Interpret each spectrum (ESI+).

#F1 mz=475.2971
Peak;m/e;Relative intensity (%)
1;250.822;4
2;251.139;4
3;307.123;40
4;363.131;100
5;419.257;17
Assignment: Composition C28H44O4P+; not identified further. A better scan would help confirm this. Much of the strong signal is not assigned to this ion. Eluted at 1260 s.

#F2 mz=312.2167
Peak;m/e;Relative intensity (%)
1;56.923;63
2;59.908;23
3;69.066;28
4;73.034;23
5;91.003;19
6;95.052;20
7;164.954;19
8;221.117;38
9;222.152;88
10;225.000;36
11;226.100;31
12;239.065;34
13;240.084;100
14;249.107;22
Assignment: Ion formula probably C17H30NO4+. Eluted at 1260 s.

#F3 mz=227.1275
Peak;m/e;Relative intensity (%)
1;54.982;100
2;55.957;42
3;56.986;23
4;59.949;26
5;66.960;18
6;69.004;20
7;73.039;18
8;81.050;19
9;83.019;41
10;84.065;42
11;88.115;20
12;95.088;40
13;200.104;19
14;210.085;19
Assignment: Composition C12H19O4+; not identified further. A better scan would help confirm this. Much of the strong signal is not assigned to this ion. Eluted at 1260 s.

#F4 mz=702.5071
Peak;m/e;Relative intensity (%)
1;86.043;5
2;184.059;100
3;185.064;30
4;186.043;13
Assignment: A weak lead: PC 30:2, C38H72NO8P, [M+H]+. A better scan would help confirm this. Confidence 0.69. Eluted at 1261 s.
Peak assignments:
  186.043 = C8H11O3P+•
  184.059 = C8H10NO4+

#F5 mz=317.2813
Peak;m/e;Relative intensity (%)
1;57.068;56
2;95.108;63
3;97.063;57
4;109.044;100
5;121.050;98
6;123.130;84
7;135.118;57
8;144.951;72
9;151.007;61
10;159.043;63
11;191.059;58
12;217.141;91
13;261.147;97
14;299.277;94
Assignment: Ion formula probably C20H38NaO+. This ion alone may not settle the call. Much of the strong signal is not assigned to this ion. Eluted at 1261 s.

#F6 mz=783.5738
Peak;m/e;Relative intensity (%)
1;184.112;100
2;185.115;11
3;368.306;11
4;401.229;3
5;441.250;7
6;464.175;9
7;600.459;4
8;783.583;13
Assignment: Ion formula probably C44H81NO8P+. The selected precursor is its M+1 isotope peak. Confidence 0.52. Eluted at 1261 s.

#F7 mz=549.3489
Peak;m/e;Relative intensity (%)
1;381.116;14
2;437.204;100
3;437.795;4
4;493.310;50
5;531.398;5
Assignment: Ion formula probably C33H51NaO3P+. This ion alone may not settle the call. Much of the strong signal is not assigned to this ion. Eluted at 1262 s.

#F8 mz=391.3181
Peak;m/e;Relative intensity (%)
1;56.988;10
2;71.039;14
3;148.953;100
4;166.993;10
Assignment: Ion formula probably C23H44NaO3+. This ion alone may not settle the call. Much of the strong signal is not assigned to this ion. Eluted at 1262 s.

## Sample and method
Species: Homo sapiens
MS platform: Orbitrap Eclipse
This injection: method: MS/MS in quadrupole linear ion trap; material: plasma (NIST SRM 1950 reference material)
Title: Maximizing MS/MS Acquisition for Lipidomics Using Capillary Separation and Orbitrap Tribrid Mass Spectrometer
